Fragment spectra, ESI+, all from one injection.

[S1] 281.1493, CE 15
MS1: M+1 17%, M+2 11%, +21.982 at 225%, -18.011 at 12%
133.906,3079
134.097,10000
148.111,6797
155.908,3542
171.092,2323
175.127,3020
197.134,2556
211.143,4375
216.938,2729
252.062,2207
Best ion formula, uncertain: C14H21N2O4+. This scan alone may not settle the call. Much of the strong signal is not assigned to this ion. RT 4.6 min.

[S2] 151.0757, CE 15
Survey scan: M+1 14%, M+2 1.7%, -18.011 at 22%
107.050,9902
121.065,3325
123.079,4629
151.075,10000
Ion C9H11O2+, likely [M+H]+ of C9H10O2; structure open. RT 5.3 min.
Fragment ions: 107.050 = C7H7O+ loss of C2H4O | 121.065 = C8H9O+ loss of CH2O | 123.079 = C8H11O+ loss of CO | 151.075 = C9H11O2+ precursor
Possible structures for C9H10O2 [M+H]+ (probability): 2-(2-Furanyl)-3-methyl-2-butenal, CC(C)=C(C=O)c1ccco1: 0.15 | 4-Hydroxyphenylacetone, CC(=O)Cc1ccc(O)cc1: 0.05 | spiro[1,3-dioxolane-2,7'-bicyclo[4.1.0]hepta-2,4-diene], C1=CC2C(C=C1)C21OCCO1: 0.03 | other: 0.77

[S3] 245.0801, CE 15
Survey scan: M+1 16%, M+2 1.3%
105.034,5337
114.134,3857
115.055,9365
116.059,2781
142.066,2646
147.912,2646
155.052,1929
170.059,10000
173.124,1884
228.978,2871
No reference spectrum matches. No confident formula. Low-mass fragments fit 142.066 C10H8N+, 115.055 C9H7+. RT 5.4 min.

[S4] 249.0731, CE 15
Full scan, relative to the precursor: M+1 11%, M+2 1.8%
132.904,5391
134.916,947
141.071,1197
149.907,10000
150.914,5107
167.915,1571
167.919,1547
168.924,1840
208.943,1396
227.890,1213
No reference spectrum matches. No confident formula. RT 4.8 min.

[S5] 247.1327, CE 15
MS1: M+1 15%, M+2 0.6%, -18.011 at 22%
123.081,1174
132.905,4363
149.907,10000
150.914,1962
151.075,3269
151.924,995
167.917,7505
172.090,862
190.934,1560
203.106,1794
Best ion formula, uncertain: C15H19O3+. Much of the strong signal is not assigned to this ion. RT 5.4 min.

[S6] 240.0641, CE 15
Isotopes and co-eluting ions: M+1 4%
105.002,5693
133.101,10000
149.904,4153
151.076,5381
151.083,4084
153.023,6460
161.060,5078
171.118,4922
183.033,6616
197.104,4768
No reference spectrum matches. No confident formula. RT 5.3 min.

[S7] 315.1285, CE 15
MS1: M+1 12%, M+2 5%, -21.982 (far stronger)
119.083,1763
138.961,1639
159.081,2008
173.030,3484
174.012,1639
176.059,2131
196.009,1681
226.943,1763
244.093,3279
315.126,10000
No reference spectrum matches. No confident formula. RT 4.4 min.

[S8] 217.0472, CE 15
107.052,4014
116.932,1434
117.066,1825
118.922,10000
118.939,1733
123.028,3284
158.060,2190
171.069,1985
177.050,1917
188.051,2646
Best ion formula, uncertain: C10H10NaO4+. Another ion of the same compound would help confirm this. Much of the strong signal is not assigned to this ion. The spectrum may be mixed. RT 5.2 min.

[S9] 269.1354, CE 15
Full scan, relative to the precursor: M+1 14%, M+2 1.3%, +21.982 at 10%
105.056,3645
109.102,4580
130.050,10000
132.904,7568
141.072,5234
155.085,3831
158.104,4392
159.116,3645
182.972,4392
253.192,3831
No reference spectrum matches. No confident formula. Low-mass fragments fit 109.102 C8H13+. RT 4.5 min.

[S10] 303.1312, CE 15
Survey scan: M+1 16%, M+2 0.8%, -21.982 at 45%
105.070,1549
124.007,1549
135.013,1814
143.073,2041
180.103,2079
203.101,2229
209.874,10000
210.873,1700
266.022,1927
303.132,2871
Best ion formula, uncertain: C14H20N2NaO4+. Another ion of the same compound would help confirm this. Much of the strong signal is not assigned to this ion. RT 4.6 min.

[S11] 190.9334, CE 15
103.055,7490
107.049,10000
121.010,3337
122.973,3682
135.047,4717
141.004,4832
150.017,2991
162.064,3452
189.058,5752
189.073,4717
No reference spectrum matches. No confident formula. RT 5.5 min.

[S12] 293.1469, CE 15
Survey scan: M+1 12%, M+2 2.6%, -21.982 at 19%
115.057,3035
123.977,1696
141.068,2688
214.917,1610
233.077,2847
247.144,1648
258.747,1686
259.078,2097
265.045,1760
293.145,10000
The ion is C13H22N2NaO4+. This scan alone may not settle the call. Much of the strong signal is not assigned to this ion. RT 5.7 min.

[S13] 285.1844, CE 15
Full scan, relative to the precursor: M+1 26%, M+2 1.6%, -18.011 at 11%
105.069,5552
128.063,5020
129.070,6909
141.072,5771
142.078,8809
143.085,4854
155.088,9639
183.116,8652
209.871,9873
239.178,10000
The ion is C19H25O2+. RT 4.6 min.

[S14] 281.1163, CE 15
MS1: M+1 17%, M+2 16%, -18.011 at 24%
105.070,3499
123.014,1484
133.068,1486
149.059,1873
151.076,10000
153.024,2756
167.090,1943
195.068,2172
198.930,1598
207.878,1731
Best ion formula, uncertain: C18H17O3+. This scan alone may not settle the call. Much of the strong signal is not assigned to this ion. RT 5.3 min.

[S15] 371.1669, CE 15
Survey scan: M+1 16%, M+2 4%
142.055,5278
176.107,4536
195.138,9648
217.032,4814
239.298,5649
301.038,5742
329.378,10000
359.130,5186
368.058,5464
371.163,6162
Best ion formula, uncertain: C16H28NaO8+. This scan alone may not settle the call. Much of the strong signal is not assigned to this ion. RT 5.6 min.

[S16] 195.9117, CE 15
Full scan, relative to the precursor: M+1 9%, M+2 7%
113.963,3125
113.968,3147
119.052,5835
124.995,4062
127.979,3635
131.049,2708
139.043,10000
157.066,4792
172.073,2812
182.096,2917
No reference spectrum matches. No confident formula. RT 5.5 min.

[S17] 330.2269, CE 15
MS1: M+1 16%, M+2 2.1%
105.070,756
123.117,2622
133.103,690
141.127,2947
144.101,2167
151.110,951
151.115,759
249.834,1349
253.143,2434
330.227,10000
Best ion formula, uncertain: C17H32NO5+. RT 4.7 min.
Fragment ions: 105.070 = C8H9+ | 123.117 = C9H15+ | 141.127 = C9H17O+ | 144.101 = C7H14NO2+ | 253.143 = C14H21O4+ loss of C3H11NO | 330.227 = C17H32NO5+ precursor

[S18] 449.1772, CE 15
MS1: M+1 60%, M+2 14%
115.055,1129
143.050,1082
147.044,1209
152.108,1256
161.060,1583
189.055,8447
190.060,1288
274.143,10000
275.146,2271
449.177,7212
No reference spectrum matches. No confident formula. Low-mass fragments fit 115.055 C9H7+. RT 5.0 min.

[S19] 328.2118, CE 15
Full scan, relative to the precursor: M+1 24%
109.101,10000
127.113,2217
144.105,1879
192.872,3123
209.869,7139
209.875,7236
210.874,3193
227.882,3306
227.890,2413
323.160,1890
Best ion formula, uncertain: C17H30NO5+. Another ion of the same compound would help confirm this. Much of the strong signal is not assigned to this ion. RT 5.7 min.

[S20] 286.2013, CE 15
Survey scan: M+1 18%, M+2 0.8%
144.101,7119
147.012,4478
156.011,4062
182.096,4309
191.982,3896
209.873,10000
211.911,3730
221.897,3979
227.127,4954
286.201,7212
Best ion formula, uncertain: C15H28NO4+. This scan alone may not settle the call. Much of the strong signal is not assigned to this ion. RT 5.5 min.

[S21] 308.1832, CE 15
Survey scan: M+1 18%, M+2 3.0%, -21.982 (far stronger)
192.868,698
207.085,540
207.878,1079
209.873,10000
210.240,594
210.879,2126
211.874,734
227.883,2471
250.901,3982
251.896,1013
The ion is C15H27NNaO4+. Another ion of the same compound would help confirm this. Much of the strong signal is not assigned to this ion. RT 5.0 min.

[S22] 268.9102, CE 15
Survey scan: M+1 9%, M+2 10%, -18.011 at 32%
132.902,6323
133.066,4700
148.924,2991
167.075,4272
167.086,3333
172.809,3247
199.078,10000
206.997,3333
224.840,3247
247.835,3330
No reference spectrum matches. No confident formula. RT 5.2 min.

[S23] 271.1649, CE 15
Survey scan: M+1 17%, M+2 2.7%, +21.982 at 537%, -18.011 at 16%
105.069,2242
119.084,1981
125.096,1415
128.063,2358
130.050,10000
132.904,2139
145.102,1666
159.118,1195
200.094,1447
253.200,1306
Ion C13H23N2O4+, likely [M+H]+ of C13H22N2O4; structure open. Likely class: Carboxylic acids and derivatives. This scan alone may not settle the call. RT 5.7 min.
Fragment ions: 105.069 = C8H9+ | 119.084 = C9H11+ | 125.096 = C8H13O+ | 130.050 = C5H8NO3+ | 145.102 = C11H13+ | 159.118 = C12H15+

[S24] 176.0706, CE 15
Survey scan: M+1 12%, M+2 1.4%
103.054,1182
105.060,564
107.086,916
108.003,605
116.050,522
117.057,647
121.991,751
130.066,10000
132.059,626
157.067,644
Ion C10H10NO2+, likely [M+H]+ of C10H9NO2; structure open. This scan alone may not settle the call. RT 4.4 min.
Fragment ions: 103.054 = C8H7+ loss of C2H3NO2 | 116.050 = C8H6N+ loss of C2H4O2 | 130.066 = C9H8N+ loss of CH2O2
Possible structures for C10H9NO2 [M+H]+ (probability): Indole-3-acetic acid, O=C(O)Cc1c[nH]c2ccccc12: 0.13 | other: 0.87

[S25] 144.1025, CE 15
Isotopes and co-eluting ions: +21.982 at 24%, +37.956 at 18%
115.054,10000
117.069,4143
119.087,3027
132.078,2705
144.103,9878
Best ion formula, uncertain: C7H14NO2+. Much of the strong signal is not assigned to this ion. RT 4.7 min.

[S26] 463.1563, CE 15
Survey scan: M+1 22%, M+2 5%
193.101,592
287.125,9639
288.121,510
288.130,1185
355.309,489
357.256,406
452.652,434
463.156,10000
Best ion formula, uncertain: C21H28NaO10+. RT 5.3 min.
Fragment ions: 193.101 = C15H13+ | 287.125 = C15H20NaO4+ | 463.156 = C21H28NaO10+ precursor

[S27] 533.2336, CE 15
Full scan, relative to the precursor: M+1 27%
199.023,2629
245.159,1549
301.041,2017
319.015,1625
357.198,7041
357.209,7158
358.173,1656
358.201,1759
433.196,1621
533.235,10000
Best ion formula, uncertain: C26H38NaO10+. This scan alone may not settle the call. RT 5.1 min.

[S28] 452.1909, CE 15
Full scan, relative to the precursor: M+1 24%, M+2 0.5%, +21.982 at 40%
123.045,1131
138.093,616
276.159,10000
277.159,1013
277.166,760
Ion C22H30NO9+, likely [M+H]+ of C22H29NO9; structure open. Likely class: Organooxygen compounds. RT 4.9 min.
Fragment ions: 123.045 = C7H7O2+ | 276.159 = C16H22NO3+ | 277.166 = C13H25O6+

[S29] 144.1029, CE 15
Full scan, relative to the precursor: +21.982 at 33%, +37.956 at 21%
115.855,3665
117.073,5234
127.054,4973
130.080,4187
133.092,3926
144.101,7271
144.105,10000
Best ion formula, uncertain: C7H14NO2+. This scan alone may not settle the call. Much of the strong signal is not assigned to this ion. RT 5.1 min.

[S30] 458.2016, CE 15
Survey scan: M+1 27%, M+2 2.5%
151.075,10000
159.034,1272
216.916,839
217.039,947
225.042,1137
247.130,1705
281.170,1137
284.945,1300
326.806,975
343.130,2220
Ion C21H32NO10+, likely [M+NH4]+ of C21H28O10; structure open. Likely class: Organooxygen compounds. This scan alone may not settle the call. RT 5.4 min.
Fragment ions: 151.075 = C9H11O2+
Possible structures for C21H28O10 [M+NH4]+ (probability): gamma-CEHC glucuronide, Cc1c(OC2OC(C(=O)O)C(O)C(O)C2O)cc2c(c1C)OC(C)(CCC(=O)O)CC2: 0.40 | other: 0.60

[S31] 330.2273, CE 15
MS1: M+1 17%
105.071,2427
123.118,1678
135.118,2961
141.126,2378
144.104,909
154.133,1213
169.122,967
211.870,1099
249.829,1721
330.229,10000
Best ion formula, uncertain: C17H32NO5+. RT 5.1 min.

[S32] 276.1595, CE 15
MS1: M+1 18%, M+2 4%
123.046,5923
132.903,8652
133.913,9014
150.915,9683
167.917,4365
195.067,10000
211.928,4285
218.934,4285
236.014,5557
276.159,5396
Best ion formula, uncertain: C16H22NO3+. Much of the strong signal is not assigned to this ion. RT 4.9 min.

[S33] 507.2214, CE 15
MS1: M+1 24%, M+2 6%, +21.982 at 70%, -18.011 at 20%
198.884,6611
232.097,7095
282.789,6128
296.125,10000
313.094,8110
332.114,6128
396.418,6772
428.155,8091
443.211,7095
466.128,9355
Best ion formula, uncertain: C26H35O10+. Another ion of the same compound would help confirm this. Much of the strong signal is not assigned to this ion. RT 5.5 min.

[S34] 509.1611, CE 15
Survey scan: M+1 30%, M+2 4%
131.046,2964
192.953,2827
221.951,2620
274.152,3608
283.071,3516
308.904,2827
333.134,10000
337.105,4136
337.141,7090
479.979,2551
Best ion formula, uncertain: C22H30NaO12+. This scan alone may not settle the call. RT 4.5 min.
Fragment ions: 131.046 = C7H8NaO+ | 337.105 = C20H17O5+

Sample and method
MS platform: Waters SYNAPT G2-S
